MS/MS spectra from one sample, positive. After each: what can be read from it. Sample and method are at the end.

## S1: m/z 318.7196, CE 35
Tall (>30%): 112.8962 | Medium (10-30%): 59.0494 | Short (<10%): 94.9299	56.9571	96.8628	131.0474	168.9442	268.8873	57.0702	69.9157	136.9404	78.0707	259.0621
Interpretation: Reads as inorganic or metal-containing ion. This scan alone may not settle the call. Confidence 0.78. The spectrum may be mixed. Elutes at 22.3 min.

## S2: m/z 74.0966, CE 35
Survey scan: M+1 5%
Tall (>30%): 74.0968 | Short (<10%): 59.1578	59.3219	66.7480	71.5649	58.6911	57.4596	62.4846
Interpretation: Tentative composition C4H12N+. This scan alone may not settle the call. Elutes at 22.4 min.

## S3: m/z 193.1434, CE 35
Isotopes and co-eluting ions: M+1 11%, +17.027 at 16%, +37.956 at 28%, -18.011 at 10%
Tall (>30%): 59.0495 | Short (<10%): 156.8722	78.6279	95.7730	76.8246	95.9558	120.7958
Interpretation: The ion is C9H21O4+. Confidence 0.97. Elutes at 22.4 min.
Peaks:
  59.0495 C3H7O+

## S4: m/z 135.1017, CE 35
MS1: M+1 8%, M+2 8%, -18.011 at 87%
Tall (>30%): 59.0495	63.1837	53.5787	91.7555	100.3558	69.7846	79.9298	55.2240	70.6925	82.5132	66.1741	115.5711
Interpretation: The ion is C6H15O3+. This scan alone may not settle the call. Much of the strong signal is not assigned to this ion. Elutes at 22.4 min.

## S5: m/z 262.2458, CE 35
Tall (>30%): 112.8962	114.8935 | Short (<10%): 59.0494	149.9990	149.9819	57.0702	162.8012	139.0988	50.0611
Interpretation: The ion is C15H33O3+. The selected precursor is its M+1 isotope peak. The spectrum may be mixed. Elutes at 22.4 min.

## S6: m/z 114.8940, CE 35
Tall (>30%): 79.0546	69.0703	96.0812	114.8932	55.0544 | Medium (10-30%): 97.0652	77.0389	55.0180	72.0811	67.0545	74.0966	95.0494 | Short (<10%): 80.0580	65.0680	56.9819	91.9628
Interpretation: Formula: undetermined. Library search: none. Elutes at 22.4 min.

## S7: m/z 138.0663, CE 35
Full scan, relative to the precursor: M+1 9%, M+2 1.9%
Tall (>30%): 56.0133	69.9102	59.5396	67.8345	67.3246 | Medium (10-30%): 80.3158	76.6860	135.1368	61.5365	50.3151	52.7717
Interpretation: The ion is C6H8N3O+. Much of the strong signal is not assigned to this ion. Elutes at 22.4 min.

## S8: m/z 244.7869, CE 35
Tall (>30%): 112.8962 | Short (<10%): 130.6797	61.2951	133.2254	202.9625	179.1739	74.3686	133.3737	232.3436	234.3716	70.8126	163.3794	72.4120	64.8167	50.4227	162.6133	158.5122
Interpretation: Reads as inorganic or metal-containing ion. This scan alone may not settle the call. Confidence 0.78. Elutes at 22.4 min.

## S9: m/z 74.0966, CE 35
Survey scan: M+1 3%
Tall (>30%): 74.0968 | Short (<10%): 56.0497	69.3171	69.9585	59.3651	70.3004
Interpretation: Tentative composition C4H12N+. This scan alone may not settle the call. Elutes at 22.4 min.

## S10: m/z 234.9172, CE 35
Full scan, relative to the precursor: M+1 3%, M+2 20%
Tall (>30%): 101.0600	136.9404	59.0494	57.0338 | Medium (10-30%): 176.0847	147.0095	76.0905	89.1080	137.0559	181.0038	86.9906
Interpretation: Losses from the precursor: H3PO4 to 136.9404. Formula: undetermined. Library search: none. Elutes at 22.5 min.

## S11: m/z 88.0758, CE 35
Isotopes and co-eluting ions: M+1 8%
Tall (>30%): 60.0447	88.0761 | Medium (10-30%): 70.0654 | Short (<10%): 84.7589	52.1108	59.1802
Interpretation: Likely formula C4H9NO ([M+H]+, ion C4H10NO+). Confidence 0.78. Elutes at 22.5 min.
Peaks:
  88.0761 C4H10NO+ (precursor)
  70.0654 C4H8N+ (loss of H2O)
  60.0447 C2H6NO+ (loss of C2H4)
Possible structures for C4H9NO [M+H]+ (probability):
  N-ethylacetamide, CCNC(C)=O 0.27
  Butyramide, CCCC(N)=O 0.08
  none of these 0.65

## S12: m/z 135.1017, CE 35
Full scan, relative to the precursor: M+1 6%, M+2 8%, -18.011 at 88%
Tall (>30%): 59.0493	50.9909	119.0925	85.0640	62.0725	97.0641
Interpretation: Likely formula C6H14O3 ([M+H]+, ion C6H15O3+). Elutes at 22.5 min.

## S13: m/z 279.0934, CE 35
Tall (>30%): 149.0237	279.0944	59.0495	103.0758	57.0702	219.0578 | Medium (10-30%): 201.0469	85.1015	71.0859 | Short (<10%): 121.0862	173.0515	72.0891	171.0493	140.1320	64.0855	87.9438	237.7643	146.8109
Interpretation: Tentative composition C18H16OP+. The spectrum may be mixed. Elutes at 22.5 min.

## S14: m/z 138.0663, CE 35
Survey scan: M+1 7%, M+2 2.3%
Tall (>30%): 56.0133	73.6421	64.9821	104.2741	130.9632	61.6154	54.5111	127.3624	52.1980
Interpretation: The ion is C6H8N3O+. Much of the strong signal is not assigned to this ion. Elutes at 22.5 min.

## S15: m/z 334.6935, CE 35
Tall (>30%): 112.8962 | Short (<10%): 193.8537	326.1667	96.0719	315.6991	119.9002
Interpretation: Reads as inorganic or metal-containing ion. Confidence 0.65. Elutes at 22.5 min.

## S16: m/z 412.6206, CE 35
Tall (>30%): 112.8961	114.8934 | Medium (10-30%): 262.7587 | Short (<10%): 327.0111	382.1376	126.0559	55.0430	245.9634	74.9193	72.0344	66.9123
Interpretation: Reads as inorganic or metal-containing ion. This scan alone may not settle the call. Confidence 0.78. Elutes at 22.5 min.

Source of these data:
Organism or sample type: Vibrio cholerae
MS platform: Thermo Fusion Orbitrap
Method: hilic pos
Genotype: wild type
Strain: N16961 background
Material: bacterial cells
Sample: sample source: Bacterial origin
Dataset: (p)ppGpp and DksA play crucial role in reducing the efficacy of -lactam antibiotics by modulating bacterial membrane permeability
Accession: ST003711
